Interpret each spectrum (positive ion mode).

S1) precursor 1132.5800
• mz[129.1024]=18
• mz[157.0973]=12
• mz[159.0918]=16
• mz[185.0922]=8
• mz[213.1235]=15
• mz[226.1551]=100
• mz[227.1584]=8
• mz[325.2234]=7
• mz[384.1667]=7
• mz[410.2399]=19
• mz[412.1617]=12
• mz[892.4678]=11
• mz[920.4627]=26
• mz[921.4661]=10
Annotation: Small ions: 159.0918 C10H11N2+, 157.0973 C7H13N2O2+, 129.1024 C6H13N2O+. It comes off at 13.2 min.

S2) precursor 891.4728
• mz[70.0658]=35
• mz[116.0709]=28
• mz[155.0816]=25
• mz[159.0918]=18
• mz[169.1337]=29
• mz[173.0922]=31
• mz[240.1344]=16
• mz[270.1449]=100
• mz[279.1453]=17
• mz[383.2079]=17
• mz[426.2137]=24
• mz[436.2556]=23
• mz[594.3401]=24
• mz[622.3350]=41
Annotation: Small ions: 173.0922 C7H13N2O3+, 169.1337 C9H17N2O+, 159.0918 C10H11N2+, 155.0816 C7H11N2O2+, 116.0709 C5H10NO2+. It comes off at 13.8 min.

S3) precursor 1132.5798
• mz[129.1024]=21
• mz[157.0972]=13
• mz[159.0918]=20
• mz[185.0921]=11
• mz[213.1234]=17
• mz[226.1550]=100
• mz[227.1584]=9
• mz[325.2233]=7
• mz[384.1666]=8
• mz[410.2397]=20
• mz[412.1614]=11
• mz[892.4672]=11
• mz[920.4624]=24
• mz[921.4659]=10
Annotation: Small ions: 159.0918 C10H11N2+, 157.0972 C7H13N2O2+, 129.1024 C6H13N2O+. It comes off at 14.1 min.

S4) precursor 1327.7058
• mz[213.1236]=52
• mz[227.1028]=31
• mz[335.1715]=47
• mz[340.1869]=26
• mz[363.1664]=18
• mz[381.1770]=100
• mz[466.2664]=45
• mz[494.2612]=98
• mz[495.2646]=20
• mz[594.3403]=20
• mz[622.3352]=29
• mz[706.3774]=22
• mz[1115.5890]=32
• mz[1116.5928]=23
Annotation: Unassigned. It comes off at 15.5 min.

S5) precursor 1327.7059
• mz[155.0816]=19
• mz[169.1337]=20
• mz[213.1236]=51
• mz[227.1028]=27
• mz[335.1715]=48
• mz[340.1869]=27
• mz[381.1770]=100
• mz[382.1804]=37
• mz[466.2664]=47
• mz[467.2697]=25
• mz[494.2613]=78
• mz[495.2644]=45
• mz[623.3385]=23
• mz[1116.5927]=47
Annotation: Small ions: 169.1337 C9H17N2O+, 155.0816 C7H11N2O2+. It comes off at 15.7 min.

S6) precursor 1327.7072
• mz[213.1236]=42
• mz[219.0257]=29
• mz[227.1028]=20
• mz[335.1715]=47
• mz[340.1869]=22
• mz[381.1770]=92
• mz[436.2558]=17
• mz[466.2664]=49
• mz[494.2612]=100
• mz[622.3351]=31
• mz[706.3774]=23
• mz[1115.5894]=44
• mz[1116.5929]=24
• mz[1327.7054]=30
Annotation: Unknown. It comes off at 16.2 min.

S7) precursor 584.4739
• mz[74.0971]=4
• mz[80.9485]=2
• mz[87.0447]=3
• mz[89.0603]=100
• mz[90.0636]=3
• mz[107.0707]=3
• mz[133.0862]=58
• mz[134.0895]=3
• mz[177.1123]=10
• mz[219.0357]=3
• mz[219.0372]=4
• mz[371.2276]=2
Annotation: Tentatively CCCCCCCCCCCCCCOCCOCCOCCOCCOCCOCCOCCOCCO or a related isomer (C30H62O9, [M+NH4]+). Likely class: Organooxygen compounds. It comes off at 30.5 min.
Peak assignments: 177.1123 = C8H17O4+; 133.0862 = C6H13O3+; 89.0603 = C4H9O2+
Possible structures for C30H62O9 [M+NH4]+ (probability): 59% CCCCCCCCCCCCCCOCCOCCOCCOCCOCCOCCOCCOCCO; 41% other

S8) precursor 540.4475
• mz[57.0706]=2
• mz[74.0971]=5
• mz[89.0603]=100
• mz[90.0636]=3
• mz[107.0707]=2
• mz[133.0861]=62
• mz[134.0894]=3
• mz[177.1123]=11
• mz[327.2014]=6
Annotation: Tentatively CCCCCCCCCCCCCCOCCOCCOCCOCCOCCOCCOCCO or a related isomer (C28H58O8, [M+NH4]+). Likely class: Organooxygen compounds. It comes off at 30.8 min.
Peak assignments: 327.2014 = C14H31O8+
Possible structures for C28H58O8 [M+NH4]+ (probability): 59% CCCCCCCCCCCCCCOCCOCCOCCOCCOCCOCCOCCO; 41% other

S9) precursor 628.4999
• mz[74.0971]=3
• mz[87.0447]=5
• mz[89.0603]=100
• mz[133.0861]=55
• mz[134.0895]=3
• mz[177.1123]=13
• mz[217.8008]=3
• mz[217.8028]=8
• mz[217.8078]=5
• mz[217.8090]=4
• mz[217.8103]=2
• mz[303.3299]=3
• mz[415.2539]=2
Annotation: Tentatively CCCCCCCCCCCCCCOCCOCCOCCOCCOCCOCCOCCOCCOCCO or a related isomer (C32H66O10, [M+NH4]+). It comes off at 30.9 min.
Peak assignments: 177.1123 = C8H17O4+; 133.0861 = C6H13O3+; 89.0603 = C4H9O2+; 87.0447 = C4H7O2+
Possible structures for C32H66O10 [M+NH4]+ (probability): 64% CCCCCCCCCCCCCCOCCOCCOCCOCCOCCOCCOCCOCCOCCO; 36% other

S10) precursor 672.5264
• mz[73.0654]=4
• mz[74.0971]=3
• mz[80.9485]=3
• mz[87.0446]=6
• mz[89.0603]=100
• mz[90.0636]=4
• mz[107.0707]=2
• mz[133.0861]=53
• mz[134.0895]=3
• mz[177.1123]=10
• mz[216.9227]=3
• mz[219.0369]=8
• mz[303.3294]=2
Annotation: [M+NH4]+ of C34H70O11; probably CCCCCCCCCCCCCCOCCOCCOCCOCCOCCOCCOCCOCCOCCOCCO or a near isomer. Likely class: Organooxygen compounds. It comes off at 31.0 min.
Peak assignments: 177.1123 = C8H17O4+; 133.0861 = C6H13O3+; 89.0603 = C4H9O2+; 87.0446 = C4H7O2+
Possible structures for C34H70O11 [M+NH4]+ (probability): 73% CCCCCCCCCCCCCCOCCOCCOCCOCCOCCOCCOCCOCCOCCOCCO; 27% other

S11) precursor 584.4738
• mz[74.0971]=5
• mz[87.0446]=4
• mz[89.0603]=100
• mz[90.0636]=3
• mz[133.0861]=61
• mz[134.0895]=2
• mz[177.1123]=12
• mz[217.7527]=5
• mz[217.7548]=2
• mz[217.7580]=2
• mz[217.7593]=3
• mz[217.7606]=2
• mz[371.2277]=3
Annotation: Tentatively CCCCCCCCCCCCCCOCCOCCOCCOCCOCCOCCOCCOCCO or a related isomer (C30H62O9, [M+NH4]+). It comes off at 31.2 min.
Peak assignments: 177.1123 = C8H17O4+; 133.0861 = C6H13O3+; 89.0603 = C4H9O2+; 87.0446 = C4H7O2+
Possible structures for C30H62O9 [M+NH4]+ (probability): 59% CCCCCCCCCCCCCCOCCOCCOCCOCCOCCOCCOCCOCCO; 41% other

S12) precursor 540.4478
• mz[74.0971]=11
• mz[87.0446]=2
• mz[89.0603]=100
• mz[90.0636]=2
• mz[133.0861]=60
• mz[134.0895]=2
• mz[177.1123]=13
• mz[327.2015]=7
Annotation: Tentatively CCCCCCCCCCCCCCOCCOCCOCCOCCOCCOCCOCCO or a related isomer (C28H58O8, [M+NH4]+). It comes off at 31.4 min.
Peak assignments: 327.2015 = C14H31O8+
Possible structures for C28H58O8 [M+NH4]+ (probability): 59% CCCCCCCCCCCCCCOCCOCCOCCOCCOCCOCCOCCO; 41% other

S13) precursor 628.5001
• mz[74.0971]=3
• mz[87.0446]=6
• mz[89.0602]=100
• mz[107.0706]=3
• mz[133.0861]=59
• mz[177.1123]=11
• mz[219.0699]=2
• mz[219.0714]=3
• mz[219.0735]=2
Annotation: Tentatively CCCCCCCCCCCCCCOCCOCCOCCOCCOCCOCCOCCOCCOCCO or a related isomer (C32H66O10, [M+NH4]+). Likely class: Organooxygen compounds. It comes off at 31.5 min.
Peak assignments: 177.1123 = C8H17O4+; 133.0861 = C6H13O3+; 89.0602 = C4H9O2+; 87.0446 = C4H7O2+
Possible structures for C32H66O10 [M+NH4]+ (probability): 65% CCCCCCCCCCCCCCOCCOCCOCCOCCOCCOCCOCCOCCOCCO; 35% other

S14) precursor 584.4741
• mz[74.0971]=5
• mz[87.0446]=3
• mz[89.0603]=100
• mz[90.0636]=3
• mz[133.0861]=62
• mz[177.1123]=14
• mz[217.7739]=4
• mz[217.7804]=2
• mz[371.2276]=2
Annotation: Tentatively CCCCCCCCCCCCCCOCCOCCOCCOCCOCCOCCOCCOCCO or a related isomer (C30H62O9, [M+NH4]+). It comes off at 31.8 min.
Peak assignments: 177.1123 = C8H17O4+; 133.0861 = C6H13O3+; 89.0603 = C4H9O2+
Possible structures for C30H62O9 [M+NH4]+ (probability): 59% CCCCCCCCCCCCCCOCCOCCOCCOCCOCCOCCOCCOCCO; 41% other

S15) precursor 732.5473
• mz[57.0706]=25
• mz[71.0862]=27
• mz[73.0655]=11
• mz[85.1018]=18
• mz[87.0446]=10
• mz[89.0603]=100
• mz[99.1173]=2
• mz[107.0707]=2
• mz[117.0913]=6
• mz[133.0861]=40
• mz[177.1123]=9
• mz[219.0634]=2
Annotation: C36H78NO13+; most likely C36H74O13 as [M+NH4]+. No structure assigned. Likely class: Organooxygen compounds. It comes off at 31.9 min.
Peak assignments: 177.1123 = C8H17O4+; 133.0861 = C6H13O3+; 117.0913 = C6H13O2+; 89.0603 = C4H9O2+; 87.0446 = C4H7O2+; 85.1018 = C6H13+; 73.0655 = C4H9O+; 71.0862 = C5H11+; 57.0706 = C4H9+
Possible structures for C36H74O13 [M+NH4]+ (probability): 30% CCCCCCCCCCCCOCCOCCOCCOCCOCCOCCOCCOCCOCCOCCOCCOCCO; 70% other

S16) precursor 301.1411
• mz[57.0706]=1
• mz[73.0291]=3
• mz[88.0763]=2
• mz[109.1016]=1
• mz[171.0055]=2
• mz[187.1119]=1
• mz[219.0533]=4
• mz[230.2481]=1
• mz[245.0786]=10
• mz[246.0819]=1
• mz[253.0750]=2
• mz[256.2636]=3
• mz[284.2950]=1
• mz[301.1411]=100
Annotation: Tentatively Dibutyl phthalate, CCCCOC(=O)c1ccccc1C(=O)OCCCC or a related isomer (C16H22O4, [M+Na]+). It comes off at 32.1 min.
Peak assignments: 301.1411 = C16H22NaO4+ (precursor); 245.0786 = C12H14NaO4+; 187.1119 = C13H15O+; 109.1016 = C8H13+; 73.0291 = C3H5O2+; 57.0706 = C4H9+
Possible structures for C16H22O4 [M+Na]+ (probability): 57% Dibutyl phthalate, CCCCOC(=O)c1ccccc1C(=O)OCCCC; 22% Diisobutyl phthalate, CC(C)COC(=O)c1ccccc1C(=O)OCC(C)C; 4% Di-tert-butyl phthalate, CC(C)(C)OC(=O)c1ccccc1C(=O)OC(C)(C)C; 4% Butyl isobutyl phthalate, CCCCOC(=O)c1ccccc1C(=O)OCC(C)C; 13% other

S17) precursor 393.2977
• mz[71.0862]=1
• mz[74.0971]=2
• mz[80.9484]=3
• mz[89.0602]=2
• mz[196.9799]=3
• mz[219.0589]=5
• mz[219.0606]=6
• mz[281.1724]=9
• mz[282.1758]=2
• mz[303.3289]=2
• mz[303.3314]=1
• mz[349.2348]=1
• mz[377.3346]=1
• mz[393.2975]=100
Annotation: Ion formula probably C22H42NaO4+. This spectrum alone may not be enough to confirm it. It comes off at 32.3 min.

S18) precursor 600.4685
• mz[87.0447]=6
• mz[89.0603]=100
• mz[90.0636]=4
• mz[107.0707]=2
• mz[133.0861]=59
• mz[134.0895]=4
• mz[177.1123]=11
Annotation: [M+NH4]+ of C30H62O10; probably Polidocanol, CCCCCCCCCCCCOCCOCCOCCOCCOCCOCCOCCOCCOCCO or a near isomer. Likely class: Organooxygen compounds. It comes off at 33.0 min.
Peak assignments: 177.1123 = C8H17O4+; 133.0861 = C6H13O3+; 89.0603 = C4H9O2+; 87.0447 = C4H7O2+
Possible structures for C30H62O10 [M+NH4]+ (probability): 85% Polidocanol, CCCCCCCCCCCCOCCOCCOCCOCCOCCOCCOCCOCCOCCO; 15% other

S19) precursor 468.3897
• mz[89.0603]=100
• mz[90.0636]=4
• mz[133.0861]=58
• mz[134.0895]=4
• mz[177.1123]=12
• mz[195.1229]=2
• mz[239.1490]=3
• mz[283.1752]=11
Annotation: C24H54NO7+; most likely C24H50O7 as [M+NH4]+. No structure assigned. It comes off at 33.4 min.
Peak assignments: 283.1752 = C12H27O7+
Possible structures for C24H50O7 [M+NH4]+ (probability): 15% Hexaethylene glycol monododecyl ether, CCCCCCCCCCCCOCCOCCOCCOCCOCCOCCO; 5% CCCCCCCCCCC(C)OCCOCCOCCOCCOCCOCCO (in silico); 4% CCCCCCCC(CCCC)OCCOCCOCCOCCOCCOCCO; 76% other

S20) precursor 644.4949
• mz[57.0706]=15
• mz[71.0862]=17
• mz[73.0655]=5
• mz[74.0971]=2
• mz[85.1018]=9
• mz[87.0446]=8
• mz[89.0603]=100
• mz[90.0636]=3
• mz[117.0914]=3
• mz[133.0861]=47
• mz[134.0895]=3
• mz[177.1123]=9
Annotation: Tentatively CCCCCCCCCCCCOCCOCCOCCOCCOCCOCCOCCOCCOCCOCCO or a related isomer (C32H66O11, [M+NH4]+). It comes off at 34.0 min.
Peak assignments: 177.1123 = C8H17O4+; 133.0861 = C6H13O3+; 89.0603 = C4H9O2+; 87.0446 = C4H7O2+; 85.1018 = C6H13+; 73.0655 = C4H9O+; 71.0862 = C5H11+; 57.0706 = C4H9+
Possible structures for C32H66O11 [M+NH4]+ (probability): 33% CCCCCCCCCCCCOCCOCCOCCOCCOCCOCCOCCOCCOCCOCCO; 67% other

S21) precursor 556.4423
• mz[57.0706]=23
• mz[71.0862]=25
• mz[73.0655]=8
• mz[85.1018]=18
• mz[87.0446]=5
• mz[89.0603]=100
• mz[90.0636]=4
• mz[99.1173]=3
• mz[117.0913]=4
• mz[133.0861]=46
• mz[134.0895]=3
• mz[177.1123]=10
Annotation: [M+NH4]+ of C28H58O9; probably Octaethylene glycol monododecyl ether, CCCCCCCCCCCCOCCOCCOCCOCCOCCOCCOCCOCCO or a near isomer. Likely class: Organooxygen compounds. It comes off at 34.2 min.
Peak assignments: 177.1123 = C8H17O4+; 133.0861 = C6H13O3+; 89.0603 = C4H9O2+; 87.0446 = C4H7O2+; 85.1018 = C6H13+; 73.0655 = C4H9O+; 71.0862 = C5H11+; 57.0706 = C4H9+
Possible structures for C28H58O9 [M+NH4]+ (probability): 74% Octaethylene glycol monododecyl ether, CCCCCCCCCCCCOCCOCCOCCOCCOCCOCCOCCOCCO; 26% other

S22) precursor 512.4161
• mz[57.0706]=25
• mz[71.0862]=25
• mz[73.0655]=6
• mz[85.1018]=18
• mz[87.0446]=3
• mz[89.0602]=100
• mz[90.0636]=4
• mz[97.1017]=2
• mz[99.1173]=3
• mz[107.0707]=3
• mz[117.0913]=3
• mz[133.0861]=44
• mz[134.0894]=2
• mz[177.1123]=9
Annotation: Tentatively Dodecylheptaglycol, CCCCCCCCCCCCOCCOCCOCCOCCOCCOCCOCCO or a related isomer (C26H54O8, [M+NH4]+). Likely class: Organooxygen compounds. It comes off at 34.3 min.
Peak assignments: 177.1123 = C8H17O4+; 133.0861 = C6H13O3+; 89.0602 = C4H9O2+; 85.1018 = C6H13+; 73.0655 = C4H9O+; 71.0862 = C5H11+; 57.0706 = C4H9+
Possible structures for C26H54O8 [M+NH4]+ (probability): 54% Dodecylheptaglycol, CCCCCCCCCCCCOCCOCCOCCOCCOCCOCCOCCO; 46% other

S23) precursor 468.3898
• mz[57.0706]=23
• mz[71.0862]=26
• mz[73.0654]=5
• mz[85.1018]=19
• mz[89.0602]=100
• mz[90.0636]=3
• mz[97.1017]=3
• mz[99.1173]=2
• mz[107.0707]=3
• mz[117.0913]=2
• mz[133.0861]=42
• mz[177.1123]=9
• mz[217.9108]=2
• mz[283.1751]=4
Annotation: Tentatively Hexaethylene glycol monododecyl ether, CCCCCCCCCCCCOCCOCCOCCOCCOCCOCCO or a related isomer (C24H50O7, [M+NH4]+). Likely class: Organooxygen compounds. It comes off at 34.3 min.
Peak assignments: 85.1018 = C6H13+; 73.0654 = C4H9O+; 71.0862 = C5H11+; 57.0706 = C4H9+
Possible structures for C24H50O7 [M+NH4]+ (probability): 57% Hexaethylene glycol monododecyl ether, CCCCCCCCCCCCOCCOCCOCCOCCOCCOCCO; 43% other

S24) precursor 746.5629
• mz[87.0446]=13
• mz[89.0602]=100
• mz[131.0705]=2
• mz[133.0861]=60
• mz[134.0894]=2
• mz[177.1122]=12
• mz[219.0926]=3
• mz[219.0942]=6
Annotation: C37H80NO13+; most likely C37H76O13 as [M+NH4]+. No structure assigned. It comes off at 34.4 min.
Peak assignments: 177.1122 = C8H17O4+; 133.0861 = C6H13O3+; 89.0602 = C4H9O2+; 87.0446 = C4H7O2+
Possible structures for C37H76O13 [M+NH4]+ (probability): 46% CCCCCCCCCCCCCOCCOCCOCCOCCOCCOCCOCCOCCOCCOCCOCCOCCO; 4% CC(C)CCCCCCCCCCOCCOCCOCCOCCOCCOCCOCCOCCOCCOCCOCCOCCO; 50% other

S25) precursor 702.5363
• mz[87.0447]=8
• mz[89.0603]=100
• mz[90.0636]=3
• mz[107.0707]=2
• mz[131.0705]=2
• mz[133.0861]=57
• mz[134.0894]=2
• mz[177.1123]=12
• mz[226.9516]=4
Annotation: Ion formula probably C35H76NO12+. It comes off at 34.6 min.
Peak assignments: 177.1123 = C8H17O4+; 133.0861 = C6H13O3+; 89.0603 = C4H9O2+; 87.0447 = C4H7O2+
Possible structures for C35H72O12 [M+NH4]+ (probability): 41% CCCCCCCCCCCCCOCCOCCOCCOCCOCCOCCOCCOCCOCCOCCOCCO; 59% other

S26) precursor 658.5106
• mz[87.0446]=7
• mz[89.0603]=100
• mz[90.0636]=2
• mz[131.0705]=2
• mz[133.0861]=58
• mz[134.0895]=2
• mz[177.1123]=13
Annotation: C33H72NO11+; most likely C33H68O11 as [M+NH4]+. No structure assigned. Likely class: Organooxygen compounds. It comes off at 34.6 min.
Peak assignments: 177.1123 = C8H17O4+; 133.0861 = C6H13O3+; 89.0603 = C4H9O2+; 87.0446 = C4H7O2+
Possible structures for C33H68O11 [M+NH4]+ (probability): 23% C13-Alcohol-10-ethoxylate, CCCCCCCCCCCCCOCCOCCOCCOCCOCCOCCOCCOCCOCCOCCO; 20% CCCCCCCCCCCC(C)OCCOCCOCCOCCOCCOCCOCCOCCOCCOCCO; 5% CC(C)CCCCCCCCCCOCCOCCOCCOCCOCCOCCOCCOCCOCCOCCO; 52% other

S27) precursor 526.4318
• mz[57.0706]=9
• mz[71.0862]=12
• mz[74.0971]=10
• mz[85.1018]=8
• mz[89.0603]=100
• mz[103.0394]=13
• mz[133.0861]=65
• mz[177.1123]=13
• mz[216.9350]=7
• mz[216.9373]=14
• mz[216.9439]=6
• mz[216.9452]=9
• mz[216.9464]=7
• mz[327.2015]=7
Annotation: Ion formula probably C27H60NO8+. It comes off at 34.7 min.
Peak assignments: 327.2015 = C14H31O8+; 103.0394 = C4H7O3+; 85.1018 = C6H13+; 71.0862 = C5H11+; 57.0706 = C4H9+
Possible structures for C27H56O8 [M+NH4]+ (probability): 12% CCCCCCCCCCCCCOCCOCCOCCOCCOCCOCCOCCO; 3% CC(C)CCCCCCCCCCOCCOCCOCCOCCOCCOCCOCCO; 3% CCCCCCCCCCCC(C)OCCOCCOCCOCCOCCOCCOCCO (in silico); 82% other

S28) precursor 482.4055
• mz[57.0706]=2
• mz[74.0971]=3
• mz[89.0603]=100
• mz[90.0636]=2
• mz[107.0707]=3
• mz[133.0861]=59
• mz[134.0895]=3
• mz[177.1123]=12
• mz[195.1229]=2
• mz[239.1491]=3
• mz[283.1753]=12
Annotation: C25H56NO7+; most likely C25H52O7 as [M+NH4]+. No structure assigned. It comes off at 35.0 min.
Peak assignments: 283.1753 = C12H27O7+
Possible structures for C25H52O7 [M+NH4]+ (probability): 27% CCCCCCCCCCCCCOCCOCCOCCOCCOCCOCCO; 8% CCCCCCCCCCCC(C)OCCOCCOCCOCCOCCOCCO (in silico); 65% other

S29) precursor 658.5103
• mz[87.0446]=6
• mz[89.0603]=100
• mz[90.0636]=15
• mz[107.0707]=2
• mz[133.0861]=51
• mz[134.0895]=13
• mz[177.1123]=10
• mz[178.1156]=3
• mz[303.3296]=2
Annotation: C33H72NO11+; most likely C33H68O11 as [M+NH4]+. No structure assigned. Likely class: Organooxygen compounds. It comes off at 35.0 min.
Peak assignments: 177.1123 = C8H17O4+; 133.0861 = C6H13O3+; 89.0603 = C4H9O2+; 87.0446 = C4H7O2+
Possible structures for C33H68O11 [M+NH4]+ (probability): 21% CCCCCCCCCCCC(C)OCCOCCOCCOCCOCCOCCOCCOCCOCCOCCO; 17% C13-Alcohol-10-ethoxylate, CCCCCCCCCCCCCOCCOCCOCCOCCOCCOCCOCCOCCOCCOCCO; 62% other

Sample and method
Species: Vipera
Instrument: Q Exactive HF
Preparation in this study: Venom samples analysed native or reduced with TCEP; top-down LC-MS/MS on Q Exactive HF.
Material: venom
Treatment: native (not reduced)
Data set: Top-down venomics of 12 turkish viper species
Keywords: Venom, Top-down proteomics, Top-down venomics
